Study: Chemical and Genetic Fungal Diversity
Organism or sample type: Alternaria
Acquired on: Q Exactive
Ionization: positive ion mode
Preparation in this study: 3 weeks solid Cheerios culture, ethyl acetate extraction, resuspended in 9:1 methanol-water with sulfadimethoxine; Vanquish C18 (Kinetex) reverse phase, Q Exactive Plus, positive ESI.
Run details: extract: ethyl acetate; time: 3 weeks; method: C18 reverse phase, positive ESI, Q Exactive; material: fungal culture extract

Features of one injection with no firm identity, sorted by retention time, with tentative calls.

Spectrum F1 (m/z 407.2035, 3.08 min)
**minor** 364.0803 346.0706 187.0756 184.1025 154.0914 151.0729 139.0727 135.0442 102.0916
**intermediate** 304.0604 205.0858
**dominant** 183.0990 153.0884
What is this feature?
No annotation.

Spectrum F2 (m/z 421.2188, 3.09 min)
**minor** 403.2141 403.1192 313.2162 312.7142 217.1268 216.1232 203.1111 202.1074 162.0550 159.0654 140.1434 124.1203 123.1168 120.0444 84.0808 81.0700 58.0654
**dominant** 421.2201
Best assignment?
By mass alone: 140.1434 C9H18N+, 123.1168 C9H15+, 84.0808 C5H10N+, 81.0700 C6H9+, 58.0654 C3H8N+.

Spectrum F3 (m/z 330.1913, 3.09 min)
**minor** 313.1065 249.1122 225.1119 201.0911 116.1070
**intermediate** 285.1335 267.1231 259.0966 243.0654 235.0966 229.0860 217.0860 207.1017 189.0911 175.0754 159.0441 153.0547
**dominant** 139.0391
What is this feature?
Losses from the precursor: C2H7N to 285.1335. Likely formula C16H24O6 ([M+NH4]+, ion C16H28NO6+).

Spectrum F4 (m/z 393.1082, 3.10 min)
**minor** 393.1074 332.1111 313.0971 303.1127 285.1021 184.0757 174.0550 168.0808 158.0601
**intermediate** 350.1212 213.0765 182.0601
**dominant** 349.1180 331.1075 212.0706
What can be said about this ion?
Losses from the precursor: CO2 to 349.1180. Best ion formula, uncertain: C21H17N2O6+.

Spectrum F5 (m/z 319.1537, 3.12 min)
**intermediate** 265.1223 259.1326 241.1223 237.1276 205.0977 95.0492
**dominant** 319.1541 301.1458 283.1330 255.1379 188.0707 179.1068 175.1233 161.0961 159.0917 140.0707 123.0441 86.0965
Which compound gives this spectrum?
Losses from the precursor: 2 H2O to 283.1330, 3 H2O to 265.1223, C2H4O2 to 259.1326, CH2O2 + H2O to 255.1379. By mass alone: 159.0917 C10H11N2+, 140.0707 C7H10NO2+, 123.0441 C7H7O2+, 95.0492 C6H7O+, 86.0965 C5H12N+.

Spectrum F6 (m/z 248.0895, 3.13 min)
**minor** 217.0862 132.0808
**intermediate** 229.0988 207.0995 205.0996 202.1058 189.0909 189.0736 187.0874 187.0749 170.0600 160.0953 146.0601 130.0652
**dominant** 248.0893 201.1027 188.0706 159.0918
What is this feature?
Best ion formula, uncertain: C11H15NNaO4+. A better scan would help confirm this.

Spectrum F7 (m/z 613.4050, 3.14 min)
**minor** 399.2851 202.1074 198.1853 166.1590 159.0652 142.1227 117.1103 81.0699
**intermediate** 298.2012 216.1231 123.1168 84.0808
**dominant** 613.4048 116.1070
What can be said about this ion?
Likely formula C32H56N2O9 ([M+H]+, ion C32H57N2O9+).

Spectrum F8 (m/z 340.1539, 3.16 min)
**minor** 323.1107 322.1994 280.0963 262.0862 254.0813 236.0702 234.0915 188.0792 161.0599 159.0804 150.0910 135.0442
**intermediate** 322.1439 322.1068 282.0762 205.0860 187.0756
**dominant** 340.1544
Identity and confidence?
Losses from the precursor: H2O to 322.1439. Best ion formula, uncertain: C20H22NO4+.

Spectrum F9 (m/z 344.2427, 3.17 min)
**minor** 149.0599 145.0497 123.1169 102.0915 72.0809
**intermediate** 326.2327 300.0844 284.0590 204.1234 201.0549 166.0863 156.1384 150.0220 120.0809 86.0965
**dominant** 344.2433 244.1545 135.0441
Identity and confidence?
Losses from the precursor: H2O to 326.2327. Likely formula C18H33NO5 ([M+H]+, ion C18H34NO5+). A better scan would help confirm this.

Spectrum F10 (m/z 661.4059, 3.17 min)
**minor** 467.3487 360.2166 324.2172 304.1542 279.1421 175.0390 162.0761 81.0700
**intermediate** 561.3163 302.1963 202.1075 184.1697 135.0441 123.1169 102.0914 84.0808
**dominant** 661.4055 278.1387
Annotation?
Best ion formula, uncertain: C36H57N2O9+.

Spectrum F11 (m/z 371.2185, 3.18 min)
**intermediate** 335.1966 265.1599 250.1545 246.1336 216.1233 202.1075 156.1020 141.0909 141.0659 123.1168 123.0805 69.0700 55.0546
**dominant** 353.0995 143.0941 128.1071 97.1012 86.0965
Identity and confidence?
Losses from the precursor: 2 H2O to 335.1966. By mass alone: 141.0659 C6H9N2O2+, 128.1071 C7H14NO+, 123.1168 C9H15+, 97.1012 C7H13+, 86.0965 C5H12N+.

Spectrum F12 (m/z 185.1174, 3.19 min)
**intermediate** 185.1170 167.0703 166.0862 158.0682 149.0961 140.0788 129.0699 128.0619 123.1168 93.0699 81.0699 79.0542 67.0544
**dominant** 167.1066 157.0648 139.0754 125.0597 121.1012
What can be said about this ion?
Losses from the precursor: H2O to 167.1066, 2 H2O to 149.0961, C2H6O to 139.0754. Likely formula C10H16O3 ([M+H]+, ion C10H17O3+).

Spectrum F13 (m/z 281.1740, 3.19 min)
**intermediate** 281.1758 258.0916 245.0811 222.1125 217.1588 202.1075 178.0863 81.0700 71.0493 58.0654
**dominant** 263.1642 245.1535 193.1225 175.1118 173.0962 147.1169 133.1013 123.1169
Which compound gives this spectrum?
Losses from the precursor: H2O to 263.1642, 2 H2O to 245.1535, CH2O2 + H2O to 217.1588. By mass alone: 147.1169 C11H15+, 133.1013 C10H13+, 123.1169 C9H15+, 81.0700 C6H9+, 71.0493 C4H7O+.

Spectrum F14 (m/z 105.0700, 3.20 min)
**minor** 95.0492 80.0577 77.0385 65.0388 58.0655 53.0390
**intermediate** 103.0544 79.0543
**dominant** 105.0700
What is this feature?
Ion formula C8H9+; adduct and structure open.

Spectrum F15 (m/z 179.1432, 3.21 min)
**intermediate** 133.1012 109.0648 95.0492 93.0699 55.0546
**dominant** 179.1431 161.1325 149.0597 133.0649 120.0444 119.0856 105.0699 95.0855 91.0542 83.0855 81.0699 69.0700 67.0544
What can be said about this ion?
Losses from the precursor: H2O to 161.1325, C2H6O to 133.1012. Ion formula C12H19O+; adduct and structure open.

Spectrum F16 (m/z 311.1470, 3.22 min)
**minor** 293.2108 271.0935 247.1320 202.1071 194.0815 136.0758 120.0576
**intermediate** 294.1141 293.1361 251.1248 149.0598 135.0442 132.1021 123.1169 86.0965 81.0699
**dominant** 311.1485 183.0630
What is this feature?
Losses from the precursor: H2O to 293.1361, C2H4O2 to 251.1248, CH2O2 + H2O to 247.1320. By mass alone: 136.0758 C8H10NO+, 132.1021 C6H14NO2+, 123.1169 C9H15+, 86.0965 C5H12N+, 81.0699 C6H9+.

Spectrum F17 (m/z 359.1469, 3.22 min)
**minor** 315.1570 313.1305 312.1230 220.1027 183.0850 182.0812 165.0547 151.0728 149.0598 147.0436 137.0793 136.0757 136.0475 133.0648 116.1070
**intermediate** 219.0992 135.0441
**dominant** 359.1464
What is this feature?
Likely formula C18H24O6 ([M+Na]+, ion C18H24NaO6+). A better scan would help confirm this.

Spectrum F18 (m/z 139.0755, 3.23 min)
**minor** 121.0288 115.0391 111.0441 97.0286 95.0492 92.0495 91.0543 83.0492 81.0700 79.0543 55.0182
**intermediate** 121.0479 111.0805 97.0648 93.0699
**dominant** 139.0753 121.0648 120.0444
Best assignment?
Losses from the precursor: H2O to 121.0648, CO to 111.0805, C2H2O to 97.0648, CH2O2 to 93.0699. Ion formula C8H11O2+; adduct and structure open.

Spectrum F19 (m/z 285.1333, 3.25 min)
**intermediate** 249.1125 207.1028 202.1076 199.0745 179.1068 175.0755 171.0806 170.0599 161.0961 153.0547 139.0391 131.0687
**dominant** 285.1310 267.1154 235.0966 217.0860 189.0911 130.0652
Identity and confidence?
Losses from the precursor: 2 H2O to 249.1125. By mass alone: 153.0547 C8H9O3+, 139.0391 C7H7O3+, 130.0652 C9H8N+.

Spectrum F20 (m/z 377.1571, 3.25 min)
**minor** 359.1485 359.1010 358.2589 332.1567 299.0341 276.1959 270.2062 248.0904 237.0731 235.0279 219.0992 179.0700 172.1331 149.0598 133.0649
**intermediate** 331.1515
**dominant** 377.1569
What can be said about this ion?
Losses from the precursor: CH2O2 to 331.1515. Likely formula C18H26O7 ([M+Na]+, ion C18H26NaO7+).

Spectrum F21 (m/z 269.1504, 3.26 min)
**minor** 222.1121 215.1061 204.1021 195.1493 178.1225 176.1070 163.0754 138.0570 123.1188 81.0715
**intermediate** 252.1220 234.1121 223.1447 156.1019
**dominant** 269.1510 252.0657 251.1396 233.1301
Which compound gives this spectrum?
Losses from the precursor: H2O to 251.1396, 2 H2O to 233.1301, CH2O2 to 223.1447. By mass alone: 156.1019 C8H14NO2+.

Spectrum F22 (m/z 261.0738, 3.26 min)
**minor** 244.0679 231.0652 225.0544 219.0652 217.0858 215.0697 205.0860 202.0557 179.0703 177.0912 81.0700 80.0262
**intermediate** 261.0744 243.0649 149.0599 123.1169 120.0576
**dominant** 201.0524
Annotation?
Losses from the precursor: C2H4O2 to 201.0524. Best ion formula, uncertain: C12H14NaO5+. This ion alone may not settle the call.

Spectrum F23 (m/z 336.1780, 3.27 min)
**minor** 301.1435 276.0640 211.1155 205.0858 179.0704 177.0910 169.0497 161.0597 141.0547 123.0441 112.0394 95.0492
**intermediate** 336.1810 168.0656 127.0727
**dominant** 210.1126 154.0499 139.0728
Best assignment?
Best ion formula, uncertain: C16H27NNaO5+. This ion alone may not settle the call.

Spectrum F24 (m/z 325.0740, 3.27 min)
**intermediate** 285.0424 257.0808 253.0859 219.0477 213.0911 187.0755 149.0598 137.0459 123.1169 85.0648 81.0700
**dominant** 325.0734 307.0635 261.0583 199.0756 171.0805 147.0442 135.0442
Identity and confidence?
Losses from the precursor: H2O to 307.0635, CH2O2 + H2O to 261.0583. By mass alone: 137.0459 C5H5N4O+, 123.1169 C9H15+, 85.0648 C5H9O+, 81.0700 C6H9+. Tentative formulas, best first: C15H15ClFN2O3+ (score 0.36, explains 79%).

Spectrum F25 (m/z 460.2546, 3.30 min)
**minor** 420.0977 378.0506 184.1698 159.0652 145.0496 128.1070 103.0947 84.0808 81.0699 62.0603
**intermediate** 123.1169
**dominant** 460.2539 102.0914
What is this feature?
Likely formula C22H37NO9 ([M+H]+, ion C22H38NO9+). A better scan would help confirm this.
Ranked candidates for C22H37NO9 [M+H]+: COC(=O)CCC(=O)OCCOC(=O)CCC(=O)OCCN1C(C)(C)CC(O)CC1(C)C (in silico) 0.11 | other 0.89
